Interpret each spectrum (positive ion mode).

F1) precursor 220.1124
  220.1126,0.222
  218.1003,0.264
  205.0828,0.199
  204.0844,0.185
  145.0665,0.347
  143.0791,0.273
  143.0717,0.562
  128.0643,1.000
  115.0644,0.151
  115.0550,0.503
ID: Ion formula C16H14N+; adduct and structure open. A better scan would help confirm this. Much of the strong signal is not assigned to this ion. Eluted at 1.2 min. Collision energy 20.

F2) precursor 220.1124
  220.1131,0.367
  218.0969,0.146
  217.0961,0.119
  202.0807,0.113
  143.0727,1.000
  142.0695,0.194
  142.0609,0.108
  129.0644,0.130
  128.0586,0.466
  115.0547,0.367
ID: Ion formula C16H14N+; adduct and structure open. A better scan would help confirm this. Eluted at 1.2 min. Collision energy 20.

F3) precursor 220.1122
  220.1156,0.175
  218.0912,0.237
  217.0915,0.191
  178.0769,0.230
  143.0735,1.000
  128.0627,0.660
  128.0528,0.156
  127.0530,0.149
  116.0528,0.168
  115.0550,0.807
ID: Tentatively N-Phenyl-2-naphthylamine, c1ccc(Nc2ccc3ccccc3c2)cc1 (C16H13N, [M+H]+). A better scan would help confirm this. Eluted at 1.2 min. Collision energy 20.
Structure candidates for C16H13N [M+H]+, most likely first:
- N-Phenyl-2-naphthylamine, c1ccc(Nc2ccc3ccccc3c2)cc1 (0.52)
- N-Phenyl-1-naphthylamine, c1ccc(Nc2cccc3ccccc23)cc1 (0.35)
- none of these (0.13)
Peaks:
- m/z 115.0550 C9H7+ (loss of C7H7N)
- m/z 128.0627 C10H8+•
- m/z 143.0735 C10H9N+•
- m/z 220.1156 C16H14N+ (precursor)

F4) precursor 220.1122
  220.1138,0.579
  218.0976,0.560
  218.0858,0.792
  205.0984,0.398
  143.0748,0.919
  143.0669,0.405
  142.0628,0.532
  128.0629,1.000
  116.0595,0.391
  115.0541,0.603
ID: Ion formula C16H14N+; adduct and structure open. Much of the strong signal is not assigned to this ion. Eluted at 1.2 min. Collision energy 20.

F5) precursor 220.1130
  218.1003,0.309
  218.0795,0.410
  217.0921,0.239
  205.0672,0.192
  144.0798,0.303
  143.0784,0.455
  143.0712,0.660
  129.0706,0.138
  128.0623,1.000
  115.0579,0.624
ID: Best ion formula, uncertain: C16H14N+. Much of the strong signal is not assigned to this ion. Eluted at 1.2 min. Collision energy 20.

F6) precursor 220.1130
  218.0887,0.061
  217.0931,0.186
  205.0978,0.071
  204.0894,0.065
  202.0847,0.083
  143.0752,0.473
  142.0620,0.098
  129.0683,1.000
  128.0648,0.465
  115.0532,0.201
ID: Ion formula C16H14N+; adduct and structure open. A better scan would help confirm this. Much of the strong signal is not assigned to this ion. Eluted at 1.2 min. Collision energy 20.

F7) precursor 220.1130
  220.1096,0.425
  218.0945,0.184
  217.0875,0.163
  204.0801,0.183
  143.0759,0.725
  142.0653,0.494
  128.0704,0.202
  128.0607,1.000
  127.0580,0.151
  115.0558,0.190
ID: Ion formula C16H14N+; adduct and structure open. A better scan would help confirm this. Eluted at 1.2 min. Collision energy 20.

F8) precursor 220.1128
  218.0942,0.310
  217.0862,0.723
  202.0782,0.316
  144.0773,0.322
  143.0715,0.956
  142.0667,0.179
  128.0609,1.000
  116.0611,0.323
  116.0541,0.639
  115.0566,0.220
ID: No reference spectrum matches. Formula: undetermined. Precursor loses C6H6 to 142.0667. Small ions: 142.0667 C10H8N+. Eluted at 1.2 min. Collision energy 20.

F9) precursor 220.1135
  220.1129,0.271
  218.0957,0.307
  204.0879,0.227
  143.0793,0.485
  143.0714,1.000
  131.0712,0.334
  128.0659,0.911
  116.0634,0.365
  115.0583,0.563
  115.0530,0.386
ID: Ion formula C16H14N+; adduct and structure open. A better scan would help confirm this. Much of the strong signal is not assigned to this ion. Eluted at 1.2 min. Collision energy 20.

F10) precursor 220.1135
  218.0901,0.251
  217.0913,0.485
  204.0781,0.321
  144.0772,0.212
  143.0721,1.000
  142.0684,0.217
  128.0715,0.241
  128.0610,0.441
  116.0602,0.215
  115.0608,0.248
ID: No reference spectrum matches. Formula: undetermined. Precursor loses C6H6 to 142.0684. Eluted at 1.2 min. Collision energy 20.

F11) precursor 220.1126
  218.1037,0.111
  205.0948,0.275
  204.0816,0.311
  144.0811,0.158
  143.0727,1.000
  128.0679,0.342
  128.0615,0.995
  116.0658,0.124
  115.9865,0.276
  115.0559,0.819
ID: Ion C16H14N+, likely [M+H]+ of C16H13N; structure open. A better scan would help confirm this. Eluted at 1.2 min. Collision energy 20.
Structure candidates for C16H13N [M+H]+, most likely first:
- N-phenyl-2H-naphthalen-1-imine, C1=Cc2ccccc2C(=Nc2ccccc2)C1 (0.36)
- N-Phenyl-2-naphthylamine, c1ccc(Nc2ccc3ccccc3c2)cc1 (0.20)
- none of these (0.44)
Peaks:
- m/z 128.0615 C10H8+•
- m/z 143.0727 C10H9N+•
- m/z 144.0811 C10H10N+ (loss of C6H4)
- m/z 204.0816 C15H10N+ (loss of CH4)

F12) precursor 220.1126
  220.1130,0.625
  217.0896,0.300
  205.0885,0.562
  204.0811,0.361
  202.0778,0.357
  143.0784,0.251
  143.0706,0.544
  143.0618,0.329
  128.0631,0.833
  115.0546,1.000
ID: Tentatively N-Phenyl-1-naphthylamine, c1ccc(Nc2cccc3ccccc23)cc1 (C16H13N, [M+H]+). Likely class: Naphthalenes. A better scan would help confirm this. Eluted at 1.2 min. Collision energy 20.
Structure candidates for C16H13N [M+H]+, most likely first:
- N-Phenyl-1-naphthylamine, c1ccc(Nc2cccc3ccccc23)cc1 (0.54)
- N-Phenyl-2-naphthylamine, c1ccc(Nc2ccc3ccccc3c2)cc1 (0.25)
- C1=CC(=CNc2ccc3ccccc3c2)C=C1 (0.04)
- none of these (0.17)
Peaks:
- m/z 115.0546 C9H7+ (loss of C7H7N)
- m/z 128.0631 C10H8+•
- m/z 202.0778 C16H10+•
- m/z 204.0811 C15H10N+ (loss of CH4)
- m/z 205.0885 C15H11N+•

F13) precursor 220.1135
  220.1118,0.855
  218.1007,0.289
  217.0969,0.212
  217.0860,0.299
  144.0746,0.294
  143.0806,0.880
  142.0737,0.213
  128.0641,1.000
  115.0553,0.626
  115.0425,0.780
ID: Ion formula C16H14N+; adduct and structure open. A better scan would help confirm this. Much of the strong signal is not assigned to this ion. Eluted at 1.2 min. Collision energy 20.

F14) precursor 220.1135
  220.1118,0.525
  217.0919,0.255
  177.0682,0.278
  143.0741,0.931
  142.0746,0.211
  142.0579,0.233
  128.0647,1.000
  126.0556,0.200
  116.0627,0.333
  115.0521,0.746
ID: Ion formula C16H14N+; adduct and structure open. A better scan would help confirm this. Much of the strong signal is not assigned to this ion. Eluted at 1.2 min. Collision energy 20.

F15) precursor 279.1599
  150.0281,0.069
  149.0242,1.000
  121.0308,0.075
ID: Ion C16H23O4+, likely [M+H]+ of C16H22O4; structure open. Eluted at 1.2 min. Collision energy 20.
Structure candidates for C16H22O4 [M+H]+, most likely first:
- Dibutyl phthalate, CCCCOC(=O)c1ccccc1C(=O)OCCCC (0.30)
- Diisobutyl phthalate, CC(C)COC(=O)c1ccccc1C(=O)OCC(C)C (0.15)
- MEHP, CCCCC(CC)COC(=O)c1ccccc1C(=O)O (0.03)
- none of these (0.52)
Peaks:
- m/z 149.0242 C8H5O3+ (loss of C8H18O)

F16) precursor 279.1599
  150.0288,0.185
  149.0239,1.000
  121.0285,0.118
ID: Ion C16H23O4+, likely [M+H]+ of C16H22O4; structure open. Likely class: Benzene and substituted derivatives. Eluted at 1.3 min. Collision energy 20.
Structure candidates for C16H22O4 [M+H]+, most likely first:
- Dibutyl phthalate, CCCCOC(=O)c1ccccc1C(=O)OCCCC (0.30)
- Diisobutyl phthalate, CC(C)COC(=O)c1ccccc1C(=O)OCC(C)C (0.06)
- none of these (0.64)
Peaks:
- m/z 121.0285 C7H5O2+ (loss of C9H18O2)
- m/z 149.0239 C8H5O3+ (loss of C8H18O)

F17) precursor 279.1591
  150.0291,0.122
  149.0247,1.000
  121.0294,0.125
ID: Ion C16H23O4+, likely [M+H]+ of C16H22O4; structure open. Likely class: Benzene and substituted derivatives. Eluted at 1.3 min. Collision energy 20.
Structure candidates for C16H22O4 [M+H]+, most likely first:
- Dibutyl phthalate, CCCCOC(=O)c1ccccc1C(=O)OCCCC (0.30)
- Diisobutyl phthalate, CC(C)COC(=O)c1ccccc1C(=O)OCC(C)C (0.08)
- Octyl hydrogen phthalate, CCCCCCCCOC(=O)c1ccccc1C(=O)O (0.06)
- CCC(C)OC(=O)c1ccccc1C(=O)OCC(C)C (0.03)
- none of these (0.53)
Peaks:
- m/z 121.0294 C7H5O2+ (loss of C9H18O2)
- m/z 149.0247 C8H5O3+ (loss of C8H18O)

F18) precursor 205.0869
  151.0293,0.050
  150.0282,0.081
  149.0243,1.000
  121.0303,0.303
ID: Tentatively Monobutyl phthalate, CCCCOC(=O)c1ccccc1C(=O)O (C12H14O4, [M+H-H2O]+). A better scan would help confirm this. Eluted at 1.3 min. Collision energy 20.
Structure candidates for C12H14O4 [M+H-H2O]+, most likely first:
- Monobutyl phthalate, CCCCOC(=O)c1ccccc1C(=O)O (0.70)
- none of these (0.30)
Peaks:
- m/z 149.0243 C8H5O3+ (loss of C4H8)

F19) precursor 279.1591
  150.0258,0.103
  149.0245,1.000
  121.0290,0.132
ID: Ion C16H23O4+, likely [M+H]+ of C16H22O4; structure open. Likely class: Benzene and substituted derivatives. Eluted at 1.3 min. Collision energy 20.
Structure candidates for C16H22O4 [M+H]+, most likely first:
- Dibutyl phthalate, CCCCOC(=O)c1ccccc1C(=O)OCCCC (0.30)
- Diisobutyl phthalate, CC(C)COC(=O)c1ccccc1C(=O)OCC(C)C (0.08)
- Octyl hydrogen phthalate, CCCCCCCCOC(=O)c1ccccc1C(=O)O (0.04)
- none of these (0.58)
Peaks:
- m/z 121.0290 C7H5O2+ (loss of C9H18O2)
- m/z 149.0245 C8H5O3+ (loss of C8H18O)

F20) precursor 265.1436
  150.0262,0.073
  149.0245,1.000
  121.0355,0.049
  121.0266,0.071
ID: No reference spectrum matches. Candidate ion formulas, none certain: C15H21O4+ 0.57. Eluted at 1.3 min. Collision energy 20.

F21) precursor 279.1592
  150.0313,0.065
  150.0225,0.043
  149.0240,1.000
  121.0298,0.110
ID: Ion C16H23O4+, likely [M+H]+ of C16H22O4; structure open. Likely class: Benzene and substituted derivatives. Eluted at 1.3 min. Collision energy 20.
Structure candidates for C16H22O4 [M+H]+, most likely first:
- Dibutyl phthalate, CCCCOC(=O)c1ccccc1C(=O)OCCCC (0.30)
- Diisobutyl phthalate, CC(C)COC(=O)c1ccccc1C(=O)OCC(C)C (0.07)
- MEHP, CCCCC(CC)COC(=O)c1ccccc1C(=O)O (0.03)
- Octyl hydrogen phthalate, CCCCCCCCOC(=O)c1ccccc1C(=O)O (0.03)
- none of these (0.57)
Peaks:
- m/z 121.0298 C7H5O2+ (loss of C9H18O2)
- m/z 149.0240 C8H5O3+ (loss of C8H18O)

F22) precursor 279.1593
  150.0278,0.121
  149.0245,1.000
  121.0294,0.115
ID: Ion C16H23O4+, likely [M+H]+ of C16H22O4; structure open. Likely class: Benzene and substituted derivatives. Eluted at 1.3 min. Collision energy 20.
Structure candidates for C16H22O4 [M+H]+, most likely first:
- Dibutyl phthalate, CCCCOC(=O)c1ccccc1C(=O)OCCCC (0.41)
- Octyl hydrogen phthalate, CCCCCCCCOC(=O)c1ccccc1C(=O)O (0.04)
- Diisobutyl phthalate, CC(C)COC(=O)c1ccccc1C(=O)OCC(C)C (0.04)
- none of these (0.51)
Peaks:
- m/z 121.0294 C7H5O2+ (loss of C9H18O2)
- m/z 149.0245 C8H5O3+ (loss of C8H18O)

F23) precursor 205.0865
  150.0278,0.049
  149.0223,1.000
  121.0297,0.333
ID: Ion formula C12H13O3+; adduct and structure open. A better scan would help confirm this. Eluted at 1.3 min. Collision energy 20.

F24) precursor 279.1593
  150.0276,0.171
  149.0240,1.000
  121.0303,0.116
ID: Ion C16H23O4+, likely [M+H]+ of C16H22O4; structure open. Likely class: Benzene and substituted derivatives. Eluted at 1.3 min. Collision energy 20.
Structure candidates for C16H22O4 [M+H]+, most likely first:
- Dibutyl phthalate, CCCCOC(=O)c1ccccc1C(=O)OCCCC (0.41)
- Diisobutyl phthalate, CC(C)COC(=O)c1ccccc1C(=O)OCC(C)C (0.04)
- Octyl hydrogen phthalate, CCCCCCCCOC(=O)c1ccccc1C(=O)O (0.04)
- none of these (0.51)
Peaks:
- m/z 149.0240 C8H5O3+ (loss of C8H18O)

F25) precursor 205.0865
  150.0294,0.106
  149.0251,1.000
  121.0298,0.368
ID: Ion formula C12H13O3+; adduct and structure open. A better scan would help confirm this. Much of the strong signal is not assigned to this ion. Eluted at 1.3 min. Collision energy 20.

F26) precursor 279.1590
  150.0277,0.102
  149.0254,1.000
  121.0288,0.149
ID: Ion formula C16H23O4+; adduct and structure open. A better scan would help confirm this. Much of the strong signal is not assigned to this ion. Eluted at 1.3 min. Collision energy 20.

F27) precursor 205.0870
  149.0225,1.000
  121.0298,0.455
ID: Ion formula C12H13O3+; adduct and structure open. Eluted at 1.3 min. Collision energy 20.

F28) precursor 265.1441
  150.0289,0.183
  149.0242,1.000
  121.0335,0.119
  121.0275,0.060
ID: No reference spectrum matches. Candidate ion formulas, none certain: C15H21O4+ 0.16. Eluted at 1.3 min. Collision energy 20.

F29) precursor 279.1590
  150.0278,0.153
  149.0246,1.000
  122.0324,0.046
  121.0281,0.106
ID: Ion C16H23O4+, likely [M+H]+ of C16H22O4; structure open. Likely class: Benzene and substituted derivatives. Eluted at 1.3 min. Collision energy 20.
Structure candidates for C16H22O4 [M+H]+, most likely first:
- Dibutyl phthalate, CCCCOC(=O)c1ccccc1C(=O)OCCCC (0.30)
- Diisobutyl phthalate, CC(C)COC(=O)c1ccccc1C(=O)OCC(C)C (0.03)
- none of these (0.67)
Peaks:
- m/z 121.0281 C7H5O2+ (loss of C9H18O2)
- m/z 149.0246 C8H5O3+ (loss of C8H18O)

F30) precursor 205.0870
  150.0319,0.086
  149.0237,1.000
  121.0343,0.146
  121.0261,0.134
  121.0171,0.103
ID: [M+H-H2O]+ of C12H14O4, probably Monobutyl phthalate, CCCCOC(=O)c1ccccc1C(=O)O. Likely class: Benzene and substituted derivatives. A better scan would help confirm this. Eluted at 1.3 min. Collision energy 20.
Structure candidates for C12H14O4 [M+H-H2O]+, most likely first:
- Monobutyl phthalate, CCCCOC(=O)c1ccccc1C(=O)O (0.74)
- none of these (0.26)
Peaks:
- m/z 149.0237 C8H5O3+ from *C(=O)c1ccccc1C(=O)O

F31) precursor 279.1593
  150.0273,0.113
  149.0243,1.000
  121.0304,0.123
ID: Ion C16H23O4+, likely [M+H]+ of C16H22O4; structure open. Eluted at 1.4 min. Collision energy 20.
Structure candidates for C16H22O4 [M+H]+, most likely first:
- Dibutyl phthalate, CCCCOC(=O)c1ccccc1C(=O)OCCCC (0.49)
- Diisobutyl phthalate, CC(C)COC(=O)c1ccccc1C(=O)OCC(C)C (0.03)
- none of these (0.48)
Peaks:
- m/z 149.0243 C8H5O3+ (loss of C8H18O)

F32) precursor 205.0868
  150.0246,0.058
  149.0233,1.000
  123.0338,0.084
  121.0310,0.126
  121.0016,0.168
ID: Ion formula C12H13O3+; adduct and structure open. A better scan would help confirm this. Eluted at 1.4 min. Collision energy 20.
Structure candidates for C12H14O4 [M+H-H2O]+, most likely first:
- Monobutyl phthalate, CCCCOC(=O)c1ccccc1C(=O)O (0.38)
- none of these (0.62)
Peaks:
- m/z 149.0233 C8H5O3+ (loss of C4H8)

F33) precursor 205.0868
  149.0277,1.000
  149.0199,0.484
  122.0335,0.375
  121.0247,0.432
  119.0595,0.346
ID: Ion formula C12H13O3+; adduct and structure open. A better scan would help confirm this. Much of the strong signal is not assigned to this ion. Eluted at 1.4 min. Collision energy 20.

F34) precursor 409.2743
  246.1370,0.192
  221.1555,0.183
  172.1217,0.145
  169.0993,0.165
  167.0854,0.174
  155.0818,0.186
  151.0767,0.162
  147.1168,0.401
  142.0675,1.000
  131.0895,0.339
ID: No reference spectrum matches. Formula: undetermined. Small ions: 147.1168 C11H15+. Eluted at 1.5 min. Collision energy 20.

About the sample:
Listed for the study as a whole: Arabidopsis thaliana, Oryza sativa, Solanum melongena, blank sample
MS platform: Waters XEVO-G2QTOF
Title: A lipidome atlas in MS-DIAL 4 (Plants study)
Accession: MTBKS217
